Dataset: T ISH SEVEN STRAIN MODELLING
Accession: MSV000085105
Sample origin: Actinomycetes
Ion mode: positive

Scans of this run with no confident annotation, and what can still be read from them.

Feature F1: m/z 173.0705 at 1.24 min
m/z 105.0551 <81> 121.0302 <66> 128.0469 <49> 129.0569 <999> 133.0515 <322> 138.9585 <48> 140.0320 <49> 142.0778 <38> 145.0528 <51> 146.0588 <45>(C9H8NO+ (HCN lost)) 150.0135 <50> 155.0563 <331> 156.0653 <88> 157.0699 <51> 161.0451 <210> 173.0676 <109>.
-> Best ion formula, uncertain: C10H9N2O+. This spectrum alone may not be enough to confirm it.
Chance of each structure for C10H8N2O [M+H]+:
  4-quinolylaldoxime, ON=Cc1ccnc2ccccc12, p=0.06
  N-(quinolin-6-ylmethylidene)hydroxylamine, ON=Cc1ccc2ncccc2c1, p=0.04
  none of these, p=0.90

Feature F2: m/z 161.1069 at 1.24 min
m/z 115.0542 <178>(C9H7+ (CH6N2 lost)) 117.0589 <37> 117.0748 <146> 120.0429 <61> 120.0549 <52> 127.0557 <138> 128.0471 <36> 129.0556 <30> 132.0798 <43>(C9H10N+ (CH3N lost)) 143.0714 <375> 144.0793 <999>(C10H10N+ (NH3 lost)) 145.0822 <112> 155.0576 <67>.
-> [M+H]+ of C10H12N2, probably Tryptamine, NCCc1c[nH]c2ccccc12. Class: Indoles and derivatives.
Chance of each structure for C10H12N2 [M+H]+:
  Tryptamine, NCCc1c[nH]c2ccccc12, p=0.80
  none of these, p=0.20

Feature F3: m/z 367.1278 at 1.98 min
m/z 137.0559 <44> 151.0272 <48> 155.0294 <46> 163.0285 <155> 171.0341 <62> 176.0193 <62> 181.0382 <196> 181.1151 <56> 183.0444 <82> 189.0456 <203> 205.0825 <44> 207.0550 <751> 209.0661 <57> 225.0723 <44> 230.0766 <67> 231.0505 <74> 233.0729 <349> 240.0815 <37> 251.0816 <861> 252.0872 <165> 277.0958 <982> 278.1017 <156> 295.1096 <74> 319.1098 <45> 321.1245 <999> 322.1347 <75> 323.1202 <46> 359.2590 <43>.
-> Tentative formulas, best first: C12H23N4O7S+ (94% of fragment height). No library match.

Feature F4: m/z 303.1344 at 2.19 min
m/z 195.0912 <999>(C13H11N2+ (C3H8O4 lost)) 196.0963 <127> 206.0821 <50>(C11H12NO3+ (C5H7NO lost)) 207.0890 <108> 224.0882 <39> 225.1021 <59>(C14H13N2O+ (C2H6O3 lost)) 285.1220 <256>(C16H17N2O3+ (H2O lost)) 286.1253 <44> 303.1319 <73>(C16H19N2O4+ precursor).
-> [M+H]+ of C16H18N2O4; best candidate, uncertain: Aspergillspin B, OCC(O)C(O)CC(O)c1nccc2c1[nH]c1ccccc12. Class: Harmala alkaloids.
Chance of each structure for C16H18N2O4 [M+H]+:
  Aspergillspin B, OCC(O)C(O)CC(O)c1nccc2c1[nH]c1ccccc12, p=0.62
  none of these, p=0.38

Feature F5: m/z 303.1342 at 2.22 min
m/z 182.0824 <71> 195.0913 <999>(C13H11N2+ (C3H8O4 lost)) 196.0939 <188> 206.0848 <70> 207.0926 <135>(C14H11N2+ (C2H8O4 lost)) 285.1256 <195>.
-> [M+H]+ of C16H18N2O4; best candidate, uncertain: Aspergillspin B, OCC(O)C(O)CC(O)c1nccc2c1[nH]c1ccccc12. Class: Harmala alkaloids.
Chance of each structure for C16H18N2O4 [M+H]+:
  Aspergillspin B, OCC(O)C(O)CC(O)c1nccc2c1[nH]c1ccccc12, p=0.63
  none of these, p=0.37

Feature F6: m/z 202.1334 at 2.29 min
m/z 117.0709 <50>(C9H9+ (C3H7N3 lost)) 143.0726 <109> 144.0803 <999>(C10H10N+ (C2H6N2 lost)) 145.0849 <106>.
-> C12H16N3+; most likely C12H15N3 as [M+H]+. No structure assigned. Class: Indoles and derivatives.

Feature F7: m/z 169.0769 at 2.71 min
m/z 108.9435 <33> 115.0546 <156>(C9H7+ (C2H2N2 lost)) 116.9677 <28> 142.0593 <57> 147.0295 <31> 169.0741 <999>(C11H9N2+ precursor).
-> Best ion formula, uncertain: C11H9N2+.
Chance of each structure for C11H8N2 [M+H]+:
  Norharman, c1ccc2c(c1)[nH]c1cnccc12, p=0.43
  Carboline, c1ccc2c(c1)[nH]c1ncccc12, p=0.08
  none of these, p=0.49

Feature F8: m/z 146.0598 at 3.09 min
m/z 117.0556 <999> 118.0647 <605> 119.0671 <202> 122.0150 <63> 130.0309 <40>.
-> Precursor loses CO to 118.0647. By mass alone: 118.0647 C8H8N+. No formula scored well. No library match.

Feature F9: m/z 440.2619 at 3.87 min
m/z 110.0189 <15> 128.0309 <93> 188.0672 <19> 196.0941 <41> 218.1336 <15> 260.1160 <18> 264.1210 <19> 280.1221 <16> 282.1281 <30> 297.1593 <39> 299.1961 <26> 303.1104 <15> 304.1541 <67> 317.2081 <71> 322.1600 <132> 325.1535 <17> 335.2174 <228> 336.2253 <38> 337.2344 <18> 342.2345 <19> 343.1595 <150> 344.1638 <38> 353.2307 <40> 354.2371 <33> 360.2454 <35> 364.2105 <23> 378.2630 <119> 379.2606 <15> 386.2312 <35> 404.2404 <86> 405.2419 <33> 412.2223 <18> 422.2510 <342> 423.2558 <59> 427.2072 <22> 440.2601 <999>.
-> Precursor loses H2O to 422.2510, 2 H2O to 404.2404, 3 H2O to 386.2312. No formula scored well. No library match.

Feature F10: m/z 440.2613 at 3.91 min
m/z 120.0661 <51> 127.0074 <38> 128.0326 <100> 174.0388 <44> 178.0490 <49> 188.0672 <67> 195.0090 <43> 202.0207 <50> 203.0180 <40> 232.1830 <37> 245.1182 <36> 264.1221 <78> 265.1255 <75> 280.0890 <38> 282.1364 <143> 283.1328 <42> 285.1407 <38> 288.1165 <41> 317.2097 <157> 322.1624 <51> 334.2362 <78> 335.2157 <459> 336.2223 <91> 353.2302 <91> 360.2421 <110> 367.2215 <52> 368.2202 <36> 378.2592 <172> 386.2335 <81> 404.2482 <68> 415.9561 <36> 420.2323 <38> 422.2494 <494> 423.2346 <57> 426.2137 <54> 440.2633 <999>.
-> Precursor loses NH3 to 423.2346, H2O to 422.2494. No formula scored well. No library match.

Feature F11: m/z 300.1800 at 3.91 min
m/z 98.0939 <49> 100.9884 <37> 106.0519 <92> 107.0846 <69>(C8H11+ (C7H15NO5 lost)) 111.0830 <33> 117.0690 <94>(C9H9+ (C6H17NO5 lost)) 120.0661 <40> 120.0843 <41> 123.1156 <51>(C9H15+ (C6H11NO5 lost)) 134.0539 <42> 140.1426 <714>(C9H18N+ (C6H8O5 lost)) 143.0844 <49>(C11H11+ (C4H15NO5 lost)) 144.0439 <43>(C9H6NO+ (C6H20O4 lost)) 144.0774 <97> 145.0762 <58> 149.1299 <49> 152.1083 <62> 155.0707 <43>(C8H11O3+ (C7H15NO2 lost)) 158.1524 <38> 159.0911 <40> 175.1493 <43> 185.0717 <88> 186.1488 <999>(C10H20NO2+ (C5H6O3 lost)) 187.1524 <178> 190.1234 <35> 194.9431 <38> 213.0664 <67> 214.1190 <34> 220.0297 <39> 226.0373 <35> 230.9836 <40> 233.0742 <50> 236.1732 <63> 250.0459 <40> 272.1113 <43> 277.0800 <45>.
-> Best ion formula, uncertain: C15H26NO5+.

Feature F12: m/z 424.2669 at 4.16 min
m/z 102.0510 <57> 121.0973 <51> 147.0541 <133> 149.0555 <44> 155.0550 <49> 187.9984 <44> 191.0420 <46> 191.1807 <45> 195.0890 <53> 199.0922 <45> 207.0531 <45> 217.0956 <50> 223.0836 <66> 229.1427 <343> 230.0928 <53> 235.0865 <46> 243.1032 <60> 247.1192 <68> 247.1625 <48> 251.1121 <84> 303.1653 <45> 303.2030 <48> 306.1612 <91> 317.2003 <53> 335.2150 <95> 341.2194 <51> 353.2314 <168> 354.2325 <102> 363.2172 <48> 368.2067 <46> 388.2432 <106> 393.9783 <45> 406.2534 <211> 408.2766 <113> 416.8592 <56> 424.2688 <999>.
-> Precursor loses H2O to 406.2534, 2 H2O to 388.2432. No formula scored well. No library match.

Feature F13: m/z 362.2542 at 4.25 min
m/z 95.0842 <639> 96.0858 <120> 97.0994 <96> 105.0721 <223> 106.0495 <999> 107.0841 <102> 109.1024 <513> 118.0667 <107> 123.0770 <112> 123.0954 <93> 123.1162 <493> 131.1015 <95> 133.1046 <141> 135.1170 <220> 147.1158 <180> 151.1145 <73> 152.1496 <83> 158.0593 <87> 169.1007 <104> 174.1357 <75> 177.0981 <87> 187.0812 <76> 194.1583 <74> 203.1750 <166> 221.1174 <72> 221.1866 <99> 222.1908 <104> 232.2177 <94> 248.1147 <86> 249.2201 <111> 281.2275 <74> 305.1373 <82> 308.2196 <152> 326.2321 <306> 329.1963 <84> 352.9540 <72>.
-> Precursor loses 2 H2O to 326.2321. By mass alone: 169.1007 C13H13+, 135.1170 C10H15+, 123.1162 C9H15+, 106.0495 C3H8NO3+. No formula scored well. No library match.

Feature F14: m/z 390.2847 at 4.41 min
m/z 106.0498 <999> 106.0709 <91> 107.0532 <115> 107.0828 <166> 109.1018 <342>(C8H13+) 123.1169 <205>(C9H15+) 137.0380 <84> 137.0931 <87> 142.0483 <125> 144.0794 <331> 145.0845 <126> 149.0198 <156> 150.0788 <79> 151.1110 <91>(C10H15O+) 153.1301 <100> 160.0777 <116> 161.1334 <118>(C12H17+) 175.1492 <128> 176.1497 <77> 191.1495 <79> 193.1616 <105> 231.2111 <101>(C17H27+ (C3H13NO6 lost)) 239.2387 <83> 247.1256 <138> 248.1109 <212>(C10H18NO6+ (C10H22 lost)) 249.2192 <147>(C17H29O+ (C3H11NO5 lost)) 264.1577 <80> 267.2400 <185> 287.1111 <83> 289.1768 <205> 298.1671 <90> 308.2647 <126> 338.2633 <100> 354.2530 <83> 355.2596 <87> 374.2292 <103>.
-> Best ion formula, uncertain: C20H40NO6+.

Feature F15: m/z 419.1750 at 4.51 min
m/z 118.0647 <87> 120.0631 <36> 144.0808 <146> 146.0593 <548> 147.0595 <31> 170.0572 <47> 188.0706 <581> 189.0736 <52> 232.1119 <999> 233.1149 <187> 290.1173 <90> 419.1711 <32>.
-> By mass alone: 144.0808 C10H10N+, 118.0647 C8H8N+. Tentative formulas, best first: C20H27N4O4S+ (98% of fragment height). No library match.

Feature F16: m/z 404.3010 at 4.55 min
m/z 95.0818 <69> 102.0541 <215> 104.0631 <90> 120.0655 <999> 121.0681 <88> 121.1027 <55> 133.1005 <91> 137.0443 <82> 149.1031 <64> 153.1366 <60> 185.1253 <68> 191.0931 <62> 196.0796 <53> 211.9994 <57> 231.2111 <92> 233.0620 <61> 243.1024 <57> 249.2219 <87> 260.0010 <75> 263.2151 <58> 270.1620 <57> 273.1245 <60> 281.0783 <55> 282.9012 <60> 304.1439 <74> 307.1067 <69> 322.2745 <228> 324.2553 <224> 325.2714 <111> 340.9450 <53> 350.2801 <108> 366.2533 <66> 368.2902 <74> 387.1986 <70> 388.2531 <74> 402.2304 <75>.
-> By mass alone: 133.1005 C10H13+, 120.0655 C4H10NO3+, 102.0541 C4H8NO2+. Tentative formulas, best first: C21H42NO6+ (45% of fragment height). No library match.
